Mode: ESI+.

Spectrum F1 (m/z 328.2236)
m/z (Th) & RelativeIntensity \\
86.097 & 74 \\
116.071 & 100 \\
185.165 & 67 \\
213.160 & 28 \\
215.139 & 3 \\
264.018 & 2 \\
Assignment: [M+H]+ of C16H29N3O4; a weak lead is Leu-Val-Pro, CC(C)CC(N)C(=O)NC(C(=O)N1CCCC1C(=O)O)C(C)C or something close to it. Class: Carboxylic acids and derivatives. Retention 169 s.
Peak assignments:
- 213.160 = C11H21N2O2+
- 185.165 = C10H21N2O+
- 116.071 = C5H10NO2+
- 86.097 = C5H12N+
Structure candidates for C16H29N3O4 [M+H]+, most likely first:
- Ile-Val-Pro, CCC(C)C(N)C(=O)NC(C(=O)N1CCCC1C(=O)O)C(C)C 10%
- Val-Ile-Pro, CCC(C)C(NC(=O)C(N)C(C)C)C(=O)N1CCCC1C(=O)O 8%
- Leu-Val-Pro, CC(C)CC(N)C(=O)NC(C(=O)N1CCCC1C(=O)O)C(C)C 6%
- Val-Leu-Pro, CC(C)CC(NC(=O)C(N)C(C)C)C(=O)N1CCCC1C(=O)O 4%
- something else 72%

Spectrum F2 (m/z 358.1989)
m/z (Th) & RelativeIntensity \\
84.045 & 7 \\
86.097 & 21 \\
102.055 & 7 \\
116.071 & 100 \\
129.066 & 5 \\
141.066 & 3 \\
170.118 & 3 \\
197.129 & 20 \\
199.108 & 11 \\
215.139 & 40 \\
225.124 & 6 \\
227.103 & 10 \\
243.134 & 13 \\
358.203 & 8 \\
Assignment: [M+H]+ of C16H27N3O6; a weak lead is Ile-Glu-Pro, CCC(C)C(N)C(=O)NC(CCC(=O)O)C(=O)N1CCCC1C(=O)O or something close to it. Class: Carboxylic acids and derivatives. Retention 170 s.
Peak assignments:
- 243.134 = C11H19N2O4+
- 227.103 = C10H15N2O4+
- 225.124 = C11H17N2O3+
- 215.139 = C10H19N2O3+
- 199.108 = C9H15N2O3+
- 197.129 = C10H17N2O2+
- 129.066 = C5H9N2O2+
- 116.071 = C5H10NO2+
- 102.055 = C4H8NO2+
- 86.097 = C5H12N+
- 84.045 = C4H6NO+
Structure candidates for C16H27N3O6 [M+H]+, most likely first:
- Glu-Leu-Pro, CC(C)CC(NC(=O)C(N)CCC(=O)O)C(=O)N1CCCC1C(=O)O 9%
- Ile-Glu-Pro, CCC(C)C(N)C(=O)NC(CCC(=O)O)C(=O)N1CCCC1C(=O)O 5%
- Leu-Glu-Pro, CC(C)CC(N)C(=O)NC(CCC(=O)O)C(=O)N1CCCC1C(=O)O 4%
- Glu-Ile-Pro, CCC(C)C(NC(=O)C(N)CCC(=O)O)C(=O)N1CCCC1C(=O)O 3%
- something else 79%

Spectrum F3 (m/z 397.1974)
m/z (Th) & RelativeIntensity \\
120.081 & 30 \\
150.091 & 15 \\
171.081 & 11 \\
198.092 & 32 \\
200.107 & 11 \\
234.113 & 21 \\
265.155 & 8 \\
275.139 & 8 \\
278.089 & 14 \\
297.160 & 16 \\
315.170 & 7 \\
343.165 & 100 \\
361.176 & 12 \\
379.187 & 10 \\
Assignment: Likely formula C19H28N2O7 ([M+H]+, ion C19H29N2O7+). Class: Carboxylic acids and derivatives. Retention 171 s.
Peak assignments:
- 379.187 = C19H27N2O6+
- 361.176 = C19H25N2O5+
- 343.165 = C19H23N2O4+
- 315.170 = C18H23N2O3+
- 297.160 = C18H21N2O2+
- 275.139 = C15H19N2O3+
- 265.155 = C14H21N2O3+
- 234.113 = C13H16NO3+
- 200.107 = C13H14NO+
- 198.092 = C13H12NO+
- 171.081 = C12H11O+
- 150.091 = C9H12NO+
- 120.081 = C8H10N+

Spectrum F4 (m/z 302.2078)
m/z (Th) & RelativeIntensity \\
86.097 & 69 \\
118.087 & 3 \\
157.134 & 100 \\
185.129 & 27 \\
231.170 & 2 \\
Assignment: [M+H]+ of C14H27N3O4; a weak lead is Ala-Ile-Val, CCC(C)C(NC(=O)C(C)N)C(=O)NC(C(=O)O)C(C)C or something close to it. Retention 171 s.
Peak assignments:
- 185.129 = C9H17N2O2+
- 157.134 = C8H17N2O+
- 86.097 = C5H12N+
Structure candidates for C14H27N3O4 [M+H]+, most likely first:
- Ala-Ile-Val, CCC(C)C(NC(=O)C(C)N)C(=O)NC(C(=O)O)C(C)C 59%
- Ala-Leu-Val, CC(C)CC(NC(=O)C(C)N)C(=O)NC(C(=O)O)C(C)C 6%
- something else 35%

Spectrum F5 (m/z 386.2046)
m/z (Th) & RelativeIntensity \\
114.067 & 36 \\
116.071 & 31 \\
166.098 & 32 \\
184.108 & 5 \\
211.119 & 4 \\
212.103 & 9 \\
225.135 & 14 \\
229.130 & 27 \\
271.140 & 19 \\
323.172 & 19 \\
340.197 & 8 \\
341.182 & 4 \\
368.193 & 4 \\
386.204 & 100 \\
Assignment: Likely formula C16H27N5O6 ([M+H]+, ion C16H28N5O6+). Class: Carboxylic acids and derivatives. Retention 172 s.
Peak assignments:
- 386.204 = C16H28N5O6+ (precursor)
- 368.193 = C16H26N5O5+
- 341.182 = C15H25N4O5+
- 340.197 = C15H26N5O4+
- 323.172 = C15H23N4O4+
- 271.140 = C11H19N4O4+
- 229.130 = C9H17N4O3+
- 225.135 = C10H17N4O2+
- 212.103 = C9H14N3O3+
- 211.119 = C9H15N4O2+
- 184.108 = C8H14N3O2+
- 166.098 = C8H12N3O+
- 116.071 = C5H10NO2+
- 114.067 = C4H8N3O+

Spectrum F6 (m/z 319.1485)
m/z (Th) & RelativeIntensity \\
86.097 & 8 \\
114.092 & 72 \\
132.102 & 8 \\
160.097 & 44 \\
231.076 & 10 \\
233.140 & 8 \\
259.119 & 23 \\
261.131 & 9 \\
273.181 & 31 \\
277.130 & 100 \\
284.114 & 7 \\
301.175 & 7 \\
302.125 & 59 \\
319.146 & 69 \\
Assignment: By mass alone: 132.102 C6H14NO2+, 114.092 C6H12NO+, 86.097 C5H12N+. Retention 173 s.

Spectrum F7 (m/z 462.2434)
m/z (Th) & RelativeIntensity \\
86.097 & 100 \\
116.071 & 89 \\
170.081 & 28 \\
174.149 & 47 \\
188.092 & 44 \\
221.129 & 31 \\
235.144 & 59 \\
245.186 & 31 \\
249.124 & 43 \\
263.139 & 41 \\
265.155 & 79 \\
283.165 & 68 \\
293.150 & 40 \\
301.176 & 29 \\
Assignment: By mass alone: 174.149 C9H20NO2+, 116.071 C5H10NO2+, 86.097 C5H12N+. Retention 174 s.

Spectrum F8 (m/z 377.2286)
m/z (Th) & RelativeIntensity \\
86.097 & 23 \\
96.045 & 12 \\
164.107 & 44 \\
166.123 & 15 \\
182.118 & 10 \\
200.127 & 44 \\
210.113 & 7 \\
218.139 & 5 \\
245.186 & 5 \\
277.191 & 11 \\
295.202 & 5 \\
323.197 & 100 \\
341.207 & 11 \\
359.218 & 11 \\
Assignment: Likely formula C17H32N2O7 ([M+H]+, ion C17H33N2O7+). Retention 174 s.
Peak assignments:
- 359.218 = C17H31N2O6+
- 341.207 = C17H29N2O5+
- 323.197 = C17H27N2O4+
- 295.202 = C16H27N2O3+
- 277.191 = C16H25N2O2+
- 245.186 = C12H25N2O3+
- 218.139 = C10H20NO4+
- 182.118 = C10H16NO2+
- 166.123 = C10H16NO+
- 164.107 = C10H14NO+
- 96.045 = C5H6NO+
- 86.097 = C5H12N+

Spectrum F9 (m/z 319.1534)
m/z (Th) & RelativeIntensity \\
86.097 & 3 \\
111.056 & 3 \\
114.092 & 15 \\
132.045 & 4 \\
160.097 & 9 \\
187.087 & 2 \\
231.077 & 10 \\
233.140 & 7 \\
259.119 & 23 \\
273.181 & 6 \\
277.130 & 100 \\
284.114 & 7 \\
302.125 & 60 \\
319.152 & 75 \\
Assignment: Best ion formula, uncertain: C14H19N6O3+. Retention 175 s.
Peak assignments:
- 319.152 = C14H19N6O3+ (precursor)
- 302.125 = C14H16N5O3+
- 284.114 = C14H14N5O2+
- 277.130 = C13H17N4O3+
- 259.119 = C13H15N4O2+
- 233.140 = C12H17N4O+
- 231.077 = C12H11N2O3+
- 160.097 = C7H14NO3+
- 114.092 = C6H12NO+

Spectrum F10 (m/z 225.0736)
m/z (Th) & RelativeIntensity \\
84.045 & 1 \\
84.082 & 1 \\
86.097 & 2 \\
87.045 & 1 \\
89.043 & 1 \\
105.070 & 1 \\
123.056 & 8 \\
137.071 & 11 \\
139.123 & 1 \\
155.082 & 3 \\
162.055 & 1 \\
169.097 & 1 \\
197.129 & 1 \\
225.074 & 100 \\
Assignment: By mass alone: 155.082 C7H11N2O2+, 123.056 C6H7N2O+, 87.045 C4H7O2+, 84.045 C4H6NO+. Retention 175 s.

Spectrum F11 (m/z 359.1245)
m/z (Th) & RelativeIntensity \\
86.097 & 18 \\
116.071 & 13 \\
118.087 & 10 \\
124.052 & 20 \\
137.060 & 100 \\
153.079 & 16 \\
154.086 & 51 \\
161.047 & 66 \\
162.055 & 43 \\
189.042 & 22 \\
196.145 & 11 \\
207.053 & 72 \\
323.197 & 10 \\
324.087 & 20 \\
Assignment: Formula candidates: C18H19N2O6+ (87% of fragment height). Top candidate: [M+H]+ of C18H18N2O6. If C18H19N2O6+: assigned ions: 324.087 C18H14NO5+, 162.055 C9H8NO2+, 154.086 C8H12NO2+, 137.060 C8H9O2+, 118.087 C5H12NO2+, 116.071 C5H10NO2+, 86.097 C5H12N+. Retention 177 s.

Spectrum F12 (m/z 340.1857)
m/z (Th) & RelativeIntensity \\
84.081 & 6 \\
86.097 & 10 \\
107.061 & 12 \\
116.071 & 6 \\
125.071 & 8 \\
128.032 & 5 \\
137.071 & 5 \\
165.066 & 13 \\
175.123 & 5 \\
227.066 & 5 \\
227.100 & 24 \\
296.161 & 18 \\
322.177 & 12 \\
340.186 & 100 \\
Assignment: Neutral losses: H2O to 322.177. By mass alone: 125.071 C6H9N2O+, 116.071 C5H10NO2+, 107.061 C6H7N2+, 86.097 C5H12N+, 84.081 C5H10N+. Retention 178 s.

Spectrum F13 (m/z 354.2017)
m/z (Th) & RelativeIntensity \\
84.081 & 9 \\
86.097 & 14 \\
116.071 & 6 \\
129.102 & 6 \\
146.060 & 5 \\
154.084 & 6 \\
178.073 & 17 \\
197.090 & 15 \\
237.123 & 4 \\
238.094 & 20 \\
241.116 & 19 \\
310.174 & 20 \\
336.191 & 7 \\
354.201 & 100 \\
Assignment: Best ion formula, uncertain: C17H28N3O5+. Another ion of the same compound would help confirm this. Retention 178 s.

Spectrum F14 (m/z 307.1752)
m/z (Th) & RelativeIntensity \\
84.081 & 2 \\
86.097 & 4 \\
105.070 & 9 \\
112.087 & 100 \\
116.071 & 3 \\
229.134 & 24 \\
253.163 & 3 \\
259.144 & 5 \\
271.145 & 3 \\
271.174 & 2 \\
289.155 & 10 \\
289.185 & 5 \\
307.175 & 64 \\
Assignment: By mass alone: 112.087 C5H10N3+, 105.070 C8H9+. Formula candidates: C15H23N4O3+ (73% of fragment height). Retention 178 s.

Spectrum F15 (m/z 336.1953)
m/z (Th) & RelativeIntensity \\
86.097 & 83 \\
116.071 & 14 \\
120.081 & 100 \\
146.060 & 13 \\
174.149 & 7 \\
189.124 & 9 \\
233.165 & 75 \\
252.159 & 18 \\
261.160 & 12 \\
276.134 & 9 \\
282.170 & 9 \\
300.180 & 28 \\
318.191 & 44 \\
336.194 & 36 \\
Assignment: By mass alone: 120.081 C8H10N+, 116.071 C5H10NO2+, 86.097 C5H12N+. Formula candidates: C14H30N3O4S+ (68% of fragment height). Retention 179 s.

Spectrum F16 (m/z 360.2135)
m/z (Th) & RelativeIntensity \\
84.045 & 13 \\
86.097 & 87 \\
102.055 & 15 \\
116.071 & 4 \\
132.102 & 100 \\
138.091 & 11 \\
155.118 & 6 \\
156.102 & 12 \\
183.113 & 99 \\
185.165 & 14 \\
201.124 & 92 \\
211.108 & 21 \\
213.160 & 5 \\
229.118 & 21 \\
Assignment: [M+H]+ of C16H29N3O6; a weak lead is Glu-Val-Leu, CC(C)CC(NC(=O)C(NC(=O)C(N)CCC(=O)O)C(C)C)C(=O)O or something close to it. Retention 179 s.
Peak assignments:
- 229.118 = C10H17N2O4+
- 213.160 = C11H21N2O2+
- 211.108 = C10H15N2O3+
- 201.124 = C9H17N2O3+
- 185.165 = C10H21N2O+
- 183.113 = C9H15N2O2+
- 156.102 = C8H14NO2+
- 155.118 = C8H15N2O+
- 138.091 = C8H12NO+
- 132.102 = C6H14NO2+
- 116.071 = C5H10NO2+
- 102.055 = C4H8NO2+
- 86.097 = C5H12N+
- 84.045 = C4H6NO+
Structure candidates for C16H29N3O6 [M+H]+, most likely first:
- Glu-Val-Leu, CC(C)CC(NC(=O)C(NC(=O)C(N)CCC(=O)O)C(C)C)C(=O)O 36%
- Glu-Val-Ile, CCC(C)C(NC(=O)C(NC(=O)C(N)CCC(=O)O)C(C)C)C(=O)O 5%
- something else 59%

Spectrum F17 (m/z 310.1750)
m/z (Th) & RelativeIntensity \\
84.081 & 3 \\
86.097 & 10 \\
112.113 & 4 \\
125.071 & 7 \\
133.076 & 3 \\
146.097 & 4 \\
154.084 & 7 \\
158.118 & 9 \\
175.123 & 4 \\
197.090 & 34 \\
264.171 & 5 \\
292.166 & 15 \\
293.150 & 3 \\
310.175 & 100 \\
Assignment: Likely formula C13H25N3O4 ([M+Na]+, ion C13H25N3NaO4+). Retention 180 s.
Peak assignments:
- 310.175 = C13H25N3NaO4+ (precursor)
- 197.090 = C7H14N2NaO3+
- 175.123 = C11H15N2+
- 158.118 = C8H16NO2+
- 154.084 = C6H13NNaO2+
- 146.097 = C10H12N+
- 133.076 = C8H9N2+
- 125.071 = C6H9N2O+
- 112.113 = C7H14N+
- 86.097 = C5H12N+
- 84.081 = C5H10N+

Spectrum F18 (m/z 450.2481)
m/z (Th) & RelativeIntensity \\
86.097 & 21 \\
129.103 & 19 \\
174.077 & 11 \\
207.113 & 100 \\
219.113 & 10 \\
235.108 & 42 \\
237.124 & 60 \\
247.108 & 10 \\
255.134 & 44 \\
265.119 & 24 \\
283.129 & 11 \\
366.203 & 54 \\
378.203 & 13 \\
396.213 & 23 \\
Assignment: By mass alone: 129.103 C6H13N2O+, 86.097 C5H12N+. Retention 180 s.

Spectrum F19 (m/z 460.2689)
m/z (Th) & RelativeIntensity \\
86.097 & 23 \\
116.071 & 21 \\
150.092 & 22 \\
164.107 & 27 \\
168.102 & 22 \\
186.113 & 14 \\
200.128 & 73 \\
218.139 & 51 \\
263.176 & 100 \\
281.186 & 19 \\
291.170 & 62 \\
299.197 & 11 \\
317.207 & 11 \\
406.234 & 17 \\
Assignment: Best ion formula, uncertain: C26H38NO6+. This spectrum alone may not be enough to confirm it. Retention 181 s.
Peak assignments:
- 406.234 = C23H34O6+•
- 218.139 = C10H20NO4+
- 200.128 = C10H18NO3+
- 186.113 = C9H16NO3+
- 168.102 = C9H14NO2+
- 164.107 = C10H14NO+
- 150.092 = C9H12NO+
- 116.071 = C5H10NO2+
- 86.097 = C5H12N+
Structure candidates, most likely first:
- CC(=O)OC(C)C=CC(=O)NC1CC(C)C(CC=C(C)C=CC2OCCC3(CO3)C2O)OC1C as [M+H-H2O]+ 10%
- Spliceostatin E, CC(=O)OC(C)C=CC(=O)NC1CC(C)C(CC=C(C)C=CC2CC(C)=CC(=O)O2)OC1C as [M+H]+ 6%
- something else 84%

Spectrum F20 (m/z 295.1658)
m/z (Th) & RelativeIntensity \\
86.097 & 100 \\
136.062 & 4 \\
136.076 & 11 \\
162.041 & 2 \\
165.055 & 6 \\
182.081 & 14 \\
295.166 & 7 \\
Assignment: Likely H-Leu-Tyr-OH, CC(C)CC(N)C(=O)NC(Cc1ccc(O)cc1)C(=O)O or a close isomer (C15H22N2O4, [M+H]+). Class: Carboxylic acids and derivatives. Retention 181 s.
Peak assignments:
- 295.166 = C15H23N2O4+ (precursor)
- 182.081 = C9H12NO3+
- 165.055 = C9H9O3+
- 136.076 = C8H10NO+
- 86.097 = C5H12N+
Structure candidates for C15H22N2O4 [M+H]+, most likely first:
- H-Leu-Tyr-OH, CC(C)CC(N)C(=O)NC(Cc1ccc(O)cc1)C(=O)O 41%
- Ile-Tyr, CCC(C)C(N)C(=O)NC(Cc1ccc(O)cc1)C(=O)O 11%
- something else 48%

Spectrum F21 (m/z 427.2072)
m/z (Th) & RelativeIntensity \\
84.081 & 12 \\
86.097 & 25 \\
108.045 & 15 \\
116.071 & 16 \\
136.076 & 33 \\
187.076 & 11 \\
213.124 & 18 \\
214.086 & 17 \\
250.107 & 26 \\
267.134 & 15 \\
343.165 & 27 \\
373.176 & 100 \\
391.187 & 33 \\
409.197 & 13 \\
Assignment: Best ion formula, uncertain: C20H31N2O8+. Retention 182 s.
Peak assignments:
- 409.197 = C20H29N2O7+
- 391.187 = C20H27N2O6+
- 373.176 = C20H25N2O5+
- 343.165 = C19H23N2O4+
- 267.134 = C13H19N2O4+
- 250.107 = C13H16NO4+
- 214.086 = C13H12NO2+
- 213.124 = C10H17N2O3+
- 187.076 = C12H11O2+
- 136.076 = C8H10NO+
- 116.071 = C5H10NO2+
- 108.045 = C6H6NO+
- 86.097 = C5H12N+
- 84.081 = C5H10N+

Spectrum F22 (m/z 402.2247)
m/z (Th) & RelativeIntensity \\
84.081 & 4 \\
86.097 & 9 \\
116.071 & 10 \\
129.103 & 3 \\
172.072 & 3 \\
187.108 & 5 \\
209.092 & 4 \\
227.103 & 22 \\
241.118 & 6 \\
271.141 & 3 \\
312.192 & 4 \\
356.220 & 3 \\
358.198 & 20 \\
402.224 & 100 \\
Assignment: Neutral losses: CH2O2 to 356.220. By mass alone: 172.072 C6H10N3O3+, 129.103 C6H13N2O+, 116.071 C5H10NO2+, 86.097 C5H12N+, 84.081 C5H10N+. Formula candidates: C18H32N3O7+ (86% of fragment height). Retention 183 s.

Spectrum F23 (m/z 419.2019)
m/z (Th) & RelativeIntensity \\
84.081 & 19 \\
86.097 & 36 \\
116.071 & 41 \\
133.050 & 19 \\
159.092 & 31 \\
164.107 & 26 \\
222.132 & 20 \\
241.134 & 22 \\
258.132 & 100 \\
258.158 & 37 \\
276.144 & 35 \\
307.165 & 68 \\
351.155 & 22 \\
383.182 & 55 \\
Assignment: Neutral losses: 2 H2O to 383.182. By mass alone: 159.092 C10H11N2+, 116.071 C5H10NO2+, 86.097 C5H12N+, 84.081 C5H10N+. Formula candidates: C17H28N6NaO5+ (96% of fragment height). Retention 184 s.

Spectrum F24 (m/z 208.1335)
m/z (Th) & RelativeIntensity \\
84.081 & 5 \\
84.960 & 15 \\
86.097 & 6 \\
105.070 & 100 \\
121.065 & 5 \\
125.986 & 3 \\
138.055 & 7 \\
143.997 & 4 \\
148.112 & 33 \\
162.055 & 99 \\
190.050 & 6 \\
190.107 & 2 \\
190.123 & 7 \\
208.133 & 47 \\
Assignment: Best ion formula, uncertain: C12H18NO2+. Retention 186 s.
Peak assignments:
- 208.133 = C12H18NO2+ (precursor)
- 190.123 = C12H16NO+
- 148.112 = C10H14N+
- 138.055 = C7H8NO2+
- 121.065 = C8H9O+
- 105.070 = C8H9+
- 86.097 = C5H12N+
- 84.081 = C5H10N+

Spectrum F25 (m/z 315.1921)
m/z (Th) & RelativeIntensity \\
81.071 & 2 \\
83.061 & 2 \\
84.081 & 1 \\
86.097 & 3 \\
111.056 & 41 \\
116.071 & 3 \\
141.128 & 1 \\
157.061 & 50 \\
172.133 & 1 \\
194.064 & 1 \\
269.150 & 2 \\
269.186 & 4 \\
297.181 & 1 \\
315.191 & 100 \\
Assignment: Best ion formula, uncertain: C15H27N2O5+. This scan alone may not settle the call. Retention 187 s.
Peak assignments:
- 315.191 = C15H27N2O5+ (precursor)
- 269.186 = C14H25N2O3+
- 157.061 = C6H9N2O3+
- 116.071 = C5H10NO2+
- 111.056 = C5H7N2O+
- 86.097 = C5H12N+
- 83.061 = C4H7N2+

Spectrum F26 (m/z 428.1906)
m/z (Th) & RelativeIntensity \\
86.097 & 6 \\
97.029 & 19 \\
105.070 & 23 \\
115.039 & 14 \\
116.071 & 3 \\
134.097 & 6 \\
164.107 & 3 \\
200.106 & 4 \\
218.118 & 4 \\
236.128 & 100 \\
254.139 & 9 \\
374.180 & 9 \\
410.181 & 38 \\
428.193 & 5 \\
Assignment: Neutral losses: H2O to 410.181. By mass alone: 134.097 C9H12N+, 115.039 C5H7O3+, 105.070 C8H9+, 97.029 C5H5O2+, 86.097 C5H12N+. Retention 187 s.

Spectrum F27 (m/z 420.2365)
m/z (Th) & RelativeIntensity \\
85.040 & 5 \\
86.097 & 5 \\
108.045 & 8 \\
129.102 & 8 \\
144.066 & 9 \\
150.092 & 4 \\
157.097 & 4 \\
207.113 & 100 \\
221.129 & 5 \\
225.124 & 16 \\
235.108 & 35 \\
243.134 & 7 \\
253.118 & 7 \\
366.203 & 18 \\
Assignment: By mass alone: 144.066 C6H10NO3+, 129.102 C6H13N2O+, 108.045 C6H6NO+, 86.097 C5H12N+. Retention 188 s.

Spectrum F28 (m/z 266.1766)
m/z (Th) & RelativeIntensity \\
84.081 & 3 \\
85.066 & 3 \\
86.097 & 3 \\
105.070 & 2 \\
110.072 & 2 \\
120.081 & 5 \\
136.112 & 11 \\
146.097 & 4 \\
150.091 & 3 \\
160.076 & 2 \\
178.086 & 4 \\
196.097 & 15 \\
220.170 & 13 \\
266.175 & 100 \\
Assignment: By mass alone: 146.097 C10H12N+, 136.112 C9H14N+, 120.081 C8H10N+, 105.070 C8H9+, 86.097 C5H12N+, 85.066 C5H9O+, 84.081 C5H10N+. Retention 188 s.

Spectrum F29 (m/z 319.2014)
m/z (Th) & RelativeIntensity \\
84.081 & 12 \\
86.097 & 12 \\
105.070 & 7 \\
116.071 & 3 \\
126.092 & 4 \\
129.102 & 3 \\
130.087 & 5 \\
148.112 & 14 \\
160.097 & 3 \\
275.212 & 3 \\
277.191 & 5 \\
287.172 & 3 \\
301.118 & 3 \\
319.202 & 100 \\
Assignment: Likely formula C18H26N2O3 ([M+H]+, ion C18H27N2O3+). Retention 189 s.
Peak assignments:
- 319.202 = C18H27N2O3+ (precursor)
- 277.191 = C16H25N2O2+
- 275.212 = C17H27N2O+
- 160.097 = C7H14NO3+
- 148.112 = C10H14N+
- 130.087 = C6H12NO2+
- 129.102 = C6H13N2O+
- 126.092 = C7H12NO+
- 116.071 = C5H10NO2+
- 105.070 = C8H9+
- 86.097 = C5H12N+
- 84.081 = C5H10N+

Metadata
Source: Mus musculus
MS platform: Q Exactive
Preparation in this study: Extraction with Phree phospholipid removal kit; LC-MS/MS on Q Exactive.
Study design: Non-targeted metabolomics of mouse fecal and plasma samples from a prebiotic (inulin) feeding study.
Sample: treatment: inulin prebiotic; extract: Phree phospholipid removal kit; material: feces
Title: Plasma and Fecal Samples
Keywords: metabolomics, plasma
Repository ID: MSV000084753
